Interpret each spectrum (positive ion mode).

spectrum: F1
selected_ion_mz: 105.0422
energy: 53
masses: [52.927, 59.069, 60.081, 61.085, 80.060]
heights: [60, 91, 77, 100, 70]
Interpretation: Best ion formula, uncertain: C4H6N2Na+. This ion alone may not settle the call. tR 1026 s.

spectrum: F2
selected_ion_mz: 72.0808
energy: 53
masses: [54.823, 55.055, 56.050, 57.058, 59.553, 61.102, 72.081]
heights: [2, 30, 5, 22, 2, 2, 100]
assignment: [null, "C4H7+ (NH3 lost)", "C3H6N+ (CH4 lost)", null, null, null, "C4H10N+ (precursor)"]
Interpretation: Ion C4H10N+, likely [M+H]+ of C4H9N; structure open. (p = 0.85). tR 1026 s.

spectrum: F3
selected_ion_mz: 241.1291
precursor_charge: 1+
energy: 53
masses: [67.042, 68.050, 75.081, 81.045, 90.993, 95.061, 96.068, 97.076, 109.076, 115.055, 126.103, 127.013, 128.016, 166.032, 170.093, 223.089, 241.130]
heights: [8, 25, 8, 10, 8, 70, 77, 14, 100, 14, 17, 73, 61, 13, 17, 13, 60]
assignment: [null, "C4H6N+", "C4H11O+", "C4H5N2+", null, "C5H7N2+", null, "C5H9N2+", "C6H9N2+", null, "C6H12N3+", null, null, null, "C7H12N3O2+ (C3H5NO lost)", null, "C10H17N4O3+ (precursor)"]
Interpretation: Tentatively Anserine, Cn1cncc1CC(NC(=O)CCN)C(=O)O (C10H16N4O3, [M+H]+). (p = 0.64). tR 1026 s.
Chance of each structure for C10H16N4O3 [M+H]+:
  Anserine, Cn1cncc1CC(NC(=O)CCN)C(=O)O: 0.64
  CC(NC(=O)C(N)Cc1cncn1C)C(=O)O: 0.04
  CC(N)C(=O)NC(Cc1cncn1C)C(=O)O: 0.03
  none of these: 0.29

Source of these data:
Organism or sample type: Rattus norvegicus
MS platform: Thermo Q Exactive Orbitrap
Preparation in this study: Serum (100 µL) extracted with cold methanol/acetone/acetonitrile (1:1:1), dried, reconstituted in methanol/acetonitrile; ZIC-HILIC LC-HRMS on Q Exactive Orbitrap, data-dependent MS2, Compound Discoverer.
Run details: treatment: fluoxetine; dose: 15 mg/kg/day; material: serum; health: chronic social isolation (depression model); time: 3 weeks treatment
Study: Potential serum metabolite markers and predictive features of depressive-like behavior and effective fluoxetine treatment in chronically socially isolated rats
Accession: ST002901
